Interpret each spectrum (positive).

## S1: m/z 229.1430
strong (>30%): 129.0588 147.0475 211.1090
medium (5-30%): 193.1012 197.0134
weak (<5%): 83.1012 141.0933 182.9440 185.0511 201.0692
Tentative composition C12H21O4+. This scan alone may not settle the call. Some main peaks are unassigned, so the spectrum may be mixed. tR 562 s.

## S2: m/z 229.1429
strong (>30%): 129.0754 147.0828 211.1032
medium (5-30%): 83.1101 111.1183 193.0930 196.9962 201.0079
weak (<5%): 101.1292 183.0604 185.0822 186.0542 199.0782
Ion formula C12H21O4+; adduct and structure open. This scan alone may not settle the call. Some main peaks are unassigned, so the spectrum may be mixed. tR 563 s.

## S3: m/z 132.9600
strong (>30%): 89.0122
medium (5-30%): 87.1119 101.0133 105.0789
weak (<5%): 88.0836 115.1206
Reads as inorganic or metal-containing ion. This scan alone may not settle the call. tR 564 s.

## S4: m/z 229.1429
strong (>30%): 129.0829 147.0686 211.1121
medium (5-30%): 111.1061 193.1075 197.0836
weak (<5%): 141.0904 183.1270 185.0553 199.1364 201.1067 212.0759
Tentative composition C12H21O4+. This scan alone may not settle the call. Some main peaks are unassigned, so the spectrum may be mixed. tR 564 s.

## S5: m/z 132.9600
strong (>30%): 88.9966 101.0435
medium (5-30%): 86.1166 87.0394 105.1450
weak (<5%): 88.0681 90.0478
Reads as inorganic or metal-containing ion. This scan alone may not settle the call. tR 565 s.

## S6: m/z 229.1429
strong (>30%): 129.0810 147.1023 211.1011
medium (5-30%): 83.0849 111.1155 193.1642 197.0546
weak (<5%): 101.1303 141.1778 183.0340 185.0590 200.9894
Tentative composition C12H21O4+. This scan alone may not settle the call. Some main peaks are unassigned, so the spectrum may be mixed. tR 565 s.

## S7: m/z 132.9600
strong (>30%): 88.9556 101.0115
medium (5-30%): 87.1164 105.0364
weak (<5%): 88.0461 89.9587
Reads as inorganic or metal-containing ion. This scan alone may not settle the call. tR 566 s.

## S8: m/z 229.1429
strong (>30%): 129.0907 [C7H13O2+] 147.0556 211.1328 [C12H19O3+]
medium (5-30%): 83.0806 111.1064 193.1245 196.9896
weak (<5%): 141.0944 183.1061 185.1194 187.1258 201.1350
Tentative composition C12H21O4+. This scan alone may not settle the call. tR 566 s.

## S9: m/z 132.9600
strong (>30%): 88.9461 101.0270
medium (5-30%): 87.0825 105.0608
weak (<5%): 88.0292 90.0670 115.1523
Reads as inorganic or metal-containing ion. This scan alone may not settle the call. tR 567 s.

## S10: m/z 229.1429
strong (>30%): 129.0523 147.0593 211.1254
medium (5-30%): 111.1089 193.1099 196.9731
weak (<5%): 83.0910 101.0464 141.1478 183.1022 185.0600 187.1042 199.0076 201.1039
Tentative composition C12H21O4+. This scan alone may not settle the call. Some main peaks are unassigned, so the spectrum may be mixed. tR 567 s.

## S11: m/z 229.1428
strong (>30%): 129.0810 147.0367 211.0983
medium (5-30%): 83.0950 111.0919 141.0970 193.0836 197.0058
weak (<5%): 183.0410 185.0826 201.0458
Tentative composition C12H21O4+. This scan alone may not settle the call. Some main peaks are unassigned, so the spectrum may be mixed. tR 568 s.

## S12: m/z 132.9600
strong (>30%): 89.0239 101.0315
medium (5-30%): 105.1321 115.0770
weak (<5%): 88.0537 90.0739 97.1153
Reads as inorganic or metal-containing ion. This scan alone may not settle the call. tR 569 s.

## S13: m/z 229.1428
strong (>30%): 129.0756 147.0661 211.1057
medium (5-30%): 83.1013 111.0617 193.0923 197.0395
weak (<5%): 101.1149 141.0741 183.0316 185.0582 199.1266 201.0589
Tentative composition C12H21O4+. This scan alone may not settle the call. Some main peaks are unassigned, so the spectrum may be mixed. tR 569 s.

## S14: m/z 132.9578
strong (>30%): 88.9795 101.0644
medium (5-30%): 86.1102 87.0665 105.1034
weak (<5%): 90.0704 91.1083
Reads as inorganic or metal-containing ion. This scan alone may not settle the call. tR 570 s.

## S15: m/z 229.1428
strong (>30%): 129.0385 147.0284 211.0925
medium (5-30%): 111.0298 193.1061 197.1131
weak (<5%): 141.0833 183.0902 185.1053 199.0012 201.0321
Tentative composition C12H21O4+. This scan alone may not settle the call. Some main peaks are unassigned, so the spectrum may be mixed. tR 570 s.

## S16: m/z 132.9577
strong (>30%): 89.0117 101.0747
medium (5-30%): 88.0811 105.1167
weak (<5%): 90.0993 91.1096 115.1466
Reads as inorganic or metal-containing ion. This scan alone may not settle the call. tR 571 s.

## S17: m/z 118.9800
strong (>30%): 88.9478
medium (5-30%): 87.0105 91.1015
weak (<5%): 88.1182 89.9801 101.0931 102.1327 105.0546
Reads as inorganic or metal-containing ion. This scan alone may not settle the call. tR 571 s.

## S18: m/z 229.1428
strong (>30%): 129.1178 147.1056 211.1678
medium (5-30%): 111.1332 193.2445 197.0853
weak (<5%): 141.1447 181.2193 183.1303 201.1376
Ion formula C12H21O4+; adduct and structure open. This scan alone may not settle the call. Some main peaks are unassigned, so the spectrum may be mixed. tR 571 s.

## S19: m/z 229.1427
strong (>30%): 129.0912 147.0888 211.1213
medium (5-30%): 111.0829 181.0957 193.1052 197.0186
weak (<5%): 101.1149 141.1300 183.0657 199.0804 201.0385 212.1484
Tentative composition C12H21O4+. This scan alone may not settle the call. Some main peaks are unassigned, so the spectrum may be mixed. tR 572 s.

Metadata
Organism or sample type: Homo sapiens
MS platform: LTQ Orbitrap Velos (Thermo Scientific)
Study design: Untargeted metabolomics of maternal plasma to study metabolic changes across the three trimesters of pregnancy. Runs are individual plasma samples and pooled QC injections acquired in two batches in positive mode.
Sample metadata: material: maternal plasma
Title: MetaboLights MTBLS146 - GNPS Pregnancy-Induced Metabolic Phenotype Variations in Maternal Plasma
